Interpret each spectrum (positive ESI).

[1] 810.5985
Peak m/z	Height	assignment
146.982	40
147.989	2
164.993	3
184.074	100
185.076	4
341.293	4
349.237	3
467.244	2
605.553	9	C39H73O4+
606.520	2
606.544	3
625.456	2
625.524	3
627.447	3
627.533	16	C41H71O4+
628.535	6
749.474	2
749.515	4
751.527	13	C43H76O8P+ (C3H9N lost)
752.500	3
752.548	3
810.594	13	C46H85NO8P+ (precursor)
Annotation: Ion C46H85NO8P+, likely [M+H]+ of C46H84NO8P; structure open. Likely class: Glycerophospholipids. A better scan would help confirm this. Confidence 0.77. It comes off at 6.3 min.

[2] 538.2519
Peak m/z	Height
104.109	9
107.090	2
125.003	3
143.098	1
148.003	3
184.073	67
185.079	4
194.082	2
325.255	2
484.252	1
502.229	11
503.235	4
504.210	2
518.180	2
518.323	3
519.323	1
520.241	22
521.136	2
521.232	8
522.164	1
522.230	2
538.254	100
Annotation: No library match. No confident formula. Mass differences fit H2O to 520.241, 2 H2O to 502.229. It comes off at 4.8 min.

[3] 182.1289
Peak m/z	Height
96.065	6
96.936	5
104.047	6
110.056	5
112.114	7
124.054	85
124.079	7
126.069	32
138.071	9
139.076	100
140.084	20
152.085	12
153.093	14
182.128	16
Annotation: Composition C9H16N3O+; not identified further. A better scan would help confirm this. Much of the strong signal is not assigned to this ion. It comes off at 2.7 min.

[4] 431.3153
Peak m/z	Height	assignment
95.090	10
133.102	12	C10H13+
145.102	19	C11H13+
157.101	16	C12H13+
159.118	17	C12H15+
161.135	10
171.115	17	C13H15+
173.134	11
185.136	12
197.136	9
199.149	16	C15H19+
201.168	13
213.166	18
215.174	8
227.180	22	C17H23+
239.184	11
241.193	9	C18H25+
254.209	14
255.208	11
285.190	11
413.304	100	C27H41O3+ (H2O lost)
414.304	19
Annotation: [M+H-2H2O]+ of C27H46O6; probably CC(CCCC(CO)C(=O)O)C1CCC2C3C(O)CC4CC(O)CCC4(C)C3CC(O)C12C or a near isomer. Likely class: Steroids and steroid derivatives. Confidence 0.86. It comes off at 5.0 min.
Structure candidates for C27H46O6 [M+H-2H2O]+, most likely first: CC(CCCC(CO)C(=O)O)C1CCC2C3C(O)CC4CC(O)CCC4(C)C3CC(O)C12C: 0.30; CC(CCC(O)C(C)C(=O)O)C1CCC2C3C(O)CC4CC(O)CCC4(C)C3CC(O)C12C: 0.07; CC(CC(O)CC(C)C1CCC2C3C(O)CC4CC(O)CCC4(C)C3CC(O)C12C)C(=O)O: 0.04; other: 0.59

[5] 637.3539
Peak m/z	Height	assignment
107.092	4
147.085	5
184.071	3
185.134	3
208.037	3
256.210	3
337.249	3
386.311	3
407.222	4
425.192	3
451.294	4
461.319	100	C26H46NaO5+
462.329	37
463.330	4
479.331	3
554.231	3
575.289	5
575.317	6
576.298	4
602.017	3
635.350	4
637.352	18
Annotation: Tentative composition C32H54NaO11+. Another ion of the same compound would help confirm this. Confidence 0.72. It comes off at 4.6 min.

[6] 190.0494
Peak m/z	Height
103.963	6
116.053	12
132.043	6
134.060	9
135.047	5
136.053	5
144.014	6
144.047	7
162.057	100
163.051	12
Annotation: Composition C10H8NO3+; not identified further. A better scan would help confirm this. It comes off at 1.2 min.

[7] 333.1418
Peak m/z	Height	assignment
187.092	8
200.101	5
210.089	8
211.089	6
212.100	15
213.096	6
227.061	7
227.082	7	C13H11N2O2+
227.121	37
228.126	6
239.082	7	C14H11N2O2+ (C3H10O3 lost)
240.045	9
240.081	19
241.095	10	C14H13N2O2+ (C3H8O3 lost)
242.104	12
255.111	100	C15H15N2O2+ (C2H6O3 lost)
256.116	32
268.083	6
283.110	14
301.117	9	C16H17N2O4+ (CH4O lost)
302.125	6
331.213	8
Annotation: Ion C17H21N2O5+, likely [M+H]+ of C17H20N2O5; structure open. Confidence 0.85. It comes off at 3.7 min.

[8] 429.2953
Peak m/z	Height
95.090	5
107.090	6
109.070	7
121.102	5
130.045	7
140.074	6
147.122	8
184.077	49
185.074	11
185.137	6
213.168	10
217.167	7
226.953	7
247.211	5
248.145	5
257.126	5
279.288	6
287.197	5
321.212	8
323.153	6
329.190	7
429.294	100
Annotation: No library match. No confident formula. Fragments with one fitting formula: 147.122 C5H15N4O+, 121.102 C9H13+. It comes off at 6.1 min.

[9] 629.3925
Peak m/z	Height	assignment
109.105	8
141.020	6
159.122	7
171.121	7
199.148	8	C15H19+
213.164	10	C16H21+
215.181	6
227.178	7	C17H23+
253.193	12	C19H25+
255.210	10	C19H27+
281.227	13	C21H29+
307.243	19	C23H31+
308.247	6
325.253	28	C23H33O+
343.260	12	C23H35O2+
363.303	20
381.313	100
382.317	31
399.322	57	C27H43O2+
400.330	19
417.333	17	C27H45O3+
538.247	7
Annotation: Ion C33H57O11+, likely [M+H]+ of C33H56O11; structure open. Likely class: Steroids and steroid derivatives. Confidence 0.92. It comes off at 4.7 min.

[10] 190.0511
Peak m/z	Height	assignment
116.014	1
116.052	16
117.041	1
134.063	5
135.067	1
144.047	9
145.053	1
162.056	100	C9H8NO2+ (CO lost)
163.058	11
164.062	2
190.055	1
Annotation: Tentatively Kynurenic acid, O=C(O)c1cc(=O)c2ccccc2[nH]1 (C10H7NO3, [M+H]+). A better scan would help confirm this. Confidence 0.69. It comes off at 1.5 min.
Structure candidates for C10H7NO3 [M+H]+, most likely first: Kynurenic acid, O=C(O)c1cc(=O)c2ccccc2[nH]1: 0.69; 8-hydroxy-2-quinolinecarboxylic acid, O=C(O)c1ccc2cccc(O)c2n1: 0.04; other: 0.27

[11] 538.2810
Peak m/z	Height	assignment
148.005	100
175.119	7
199.023	11
209.137	7	C9H21O5+
311.209	6
329.211	13
337.250	9
347.218	9	C19H32NaO4+
359.233	10
377.221	7
395.256	10
396.260	9
413.257	12	C19H41O7S+
484.241	50
485.244	18
502.259	25
503.275	8
520.277	13
521.271	7
522.270	7
536.255	8
538.275	6	C26H45NNaO7S+ (precursor)
Annotation: [M+Na]+ of C26H45NO7S; probably Taurocholic acid, CC(CCC(=O)NCCS(=O)(=O)O)C1CCC2C3C(O)CC4CC(O)CCC4(C)C3CC(O)C12C or a near isomer. Likely class: Steroids and steroid derivatives. Confidence 0.78. It comes off at 3.9 min.

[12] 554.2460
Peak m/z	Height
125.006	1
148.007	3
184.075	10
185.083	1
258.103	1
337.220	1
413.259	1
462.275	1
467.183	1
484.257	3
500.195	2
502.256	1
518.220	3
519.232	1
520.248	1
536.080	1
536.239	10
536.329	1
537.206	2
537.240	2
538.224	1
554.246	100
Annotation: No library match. Candidate ion formulas, none certain: C27H35F3N3O6+, score 0.11. Mass differences fit H2O to 536.239. It comes off at 4.3 min.

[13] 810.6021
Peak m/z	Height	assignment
104.109	3
146.984	34	C4H4O4P+
164.995	2
184.075	100	C12H10NO+
185.076	4
186.077	4
405.258	6
429.251	6
605.538	8
606.532	4
606.570	3
625.531	4
626.497	2
627.532	12
628.542	4
749.463	3
750.518	4
751.520	12	C41H77NaO8P+ (C3H9N lost)
752.527	8
808.517	3
808.598	3
810.609	10
Annotation: Composition C44H86NNaO8P+; not identified further. A better scan would help confirm this. Confidence 0.92. It comes off at 6.0 min.

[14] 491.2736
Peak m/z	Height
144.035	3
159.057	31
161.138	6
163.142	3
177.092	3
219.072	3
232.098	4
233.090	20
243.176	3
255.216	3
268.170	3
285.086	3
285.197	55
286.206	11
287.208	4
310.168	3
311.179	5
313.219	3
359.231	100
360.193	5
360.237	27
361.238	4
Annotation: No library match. No confident formula. Mass differences fit C5H8O4 to 359.231. Fragments with one fitting formula: 161.138 C6H17N4O+. It comes off at 4.4 min.

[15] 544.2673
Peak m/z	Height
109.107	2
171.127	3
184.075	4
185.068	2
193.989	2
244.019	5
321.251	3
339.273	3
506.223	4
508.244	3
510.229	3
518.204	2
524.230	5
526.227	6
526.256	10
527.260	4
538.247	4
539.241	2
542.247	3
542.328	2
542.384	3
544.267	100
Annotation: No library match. No confident formula. Mass differences fit H2O to 526.256, 2 H2O to 508.244. It comes off at 4.8 min.

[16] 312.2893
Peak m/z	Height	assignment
95.085	8	C7H11+
97.105	5
108.084	7
109.077	5
126.090	8	C7H12NO+
149.015	5
176.051	4
184.077	5
262.240	8
264.264	23
265.276	6
266.238	7
266.281	34
267.291	6
276.265	12
279.082	8
280.067	4
294.279	100	C19H36NO+ (H2O lost)
295.238	4
295.282	30
296.282	5
312.289	12	C19H38NO2+ (precursor)
Annotation: Composition C19H38NO2+; not identified further. A better scan would help confirm this. Confidence 0.98. It comes off at 5.3 min.

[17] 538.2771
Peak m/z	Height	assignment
135.117	4
148.004	100
161.136	5	C9H21S+
184.073	8	C10H11NNaO+
199.104	5
227.144	4
337.247	4
359.218	10	C20H32NaO4+
377.240	12
413.271	14
414.263	5
484.244	36
485.249	18
486.254	5
502.237	8
502.267	19
503.268	4
508.175	4
520.241	9
520.272	6	C26H43NNaO6S+ (H2O lost)
535.212	6
538.271	4
Annotation: Tentatively Taurocholic acid, CC(CCC(=O)NCCS(=O)(=O)O)C1CCC2C3C(O)CC4CC(O)CCC4(C)C3CC(O)C12C or a related isomer (C26H45NO7S, [M+Na]+). Likely class: Steroids and steroid derivatives. Confidence 0.60. It comes off at 3.8 min.
Structure candidates for C26H45NO7S [M+Na]+, most likely first: taurohyocholic acid, CC(CCC(=O)NCCS(=O)(=O)O)C1CCC2C3C(O)C(O)C4CC(O)CCC4(C)C3CCC12C: 0.07; CC(CCC(=O)NCCS(=O)(=O)O)C1CCC2C3C(O)CC4CC(O)CCC4(C)C3C(O)CC12C: 0.05; CC(CCC(=O)NCCS(=O)(=O)O)C1CCC2C3C(O)CC4CC(O)CCC4(C)C3(O)CCC12C: 0.05; Taurocholic acid, CC(CCC(=O)NCCS(=O)(=O)O)C1CCC2C3C(O)CC4CC(O)CCC4(C)C3CC(O)C12C: 0.04; CC(CCC(=O)NCCS(=O)(=O)O)C1CCC2(O)C3C(O)CC4CC(O)CCC4(C)C3CCC12C: 0.04; other: 0.75

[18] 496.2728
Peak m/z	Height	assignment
126.024	100
133.104	26	C7H17S+
143.089	32	C8H15S+
157.102	88	C12H13+
183.119	36	C11H19S+
185.135	30	C11H21S+
197.130	46
199.148	64	C15H19+
208.065	42
209.136	61	C13H21S+
211.151	75	C13H23S+
225.165	49	C17H21+
227.140	36
235.145	27
249.161	26
253.162	37	C15H25OS+
279.174	25
291.214	20
317.228	53
318.225	24
335.231	77
460.248	26	C26H38NO4S+ (2 H2O lost)
Annotation: Composition C26H42NO6S+; not identified further. Likely class: Steroids and steroid derivatives. Confidence 1.00. It comes off at 3.9 min.

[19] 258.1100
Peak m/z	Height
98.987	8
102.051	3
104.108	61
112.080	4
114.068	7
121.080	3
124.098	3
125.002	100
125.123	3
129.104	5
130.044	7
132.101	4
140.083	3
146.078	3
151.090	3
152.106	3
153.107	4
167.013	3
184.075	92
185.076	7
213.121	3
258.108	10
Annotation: Composition C8H21NO6P+; not identified further. A better scan would help confirm this. It comes off at 0.3 min.

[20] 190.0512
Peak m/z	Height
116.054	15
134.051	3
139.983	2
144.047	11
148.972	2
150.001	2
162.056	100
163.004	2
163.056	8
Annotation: Composition C7H12NO3S+; not identified further. A better scan would help confirm this. It comes off at 1.3 min.

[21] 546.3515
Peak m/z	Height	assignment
95.083	5
97.101	3
104.109	6
109.106	4
146.937	5
146.984	100	C4H4O4P+
164.996	12	C4H6O5P+
184.072	20
267.263	5
285.280	6	C18H37O2+
339.291	3
341.304	69	C21H41O3+
342.277	7	C23H36NO+
342.307	14
343.305	6
363.295	3
485.274	4
486.275	3
487.187	5
487.277	51	C23H45NaO7P+ (C3H9N lost)
488.275	9	C22H44NNaO7P+ (C4H10 lost)
489.277	4
Annotation: Probably LPC 18:0, C26H54NO7P, as [M+Na]+. Confidence 0.76. It comes off at 6.3 min.

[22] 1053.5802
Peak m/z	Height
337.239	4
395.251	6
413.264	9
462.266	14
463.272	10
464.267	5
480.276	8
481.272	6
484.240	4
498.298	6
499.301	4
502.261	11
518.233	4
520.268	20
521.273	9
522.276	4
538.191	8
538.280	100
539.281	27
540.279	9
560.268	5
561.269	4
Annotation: Composition C52H90N2NaO14S2+; not identified further. Much of the strong signal is not assigned to this ion. It comes off at 4.4 min.

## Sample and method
Source given for the study: animalia
Mass spectrometer: maXis
Preparation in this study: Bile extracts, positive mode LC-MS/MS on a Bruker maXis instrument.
Material: bile
Method: positive mode LC-MS/MS, maXis
Study: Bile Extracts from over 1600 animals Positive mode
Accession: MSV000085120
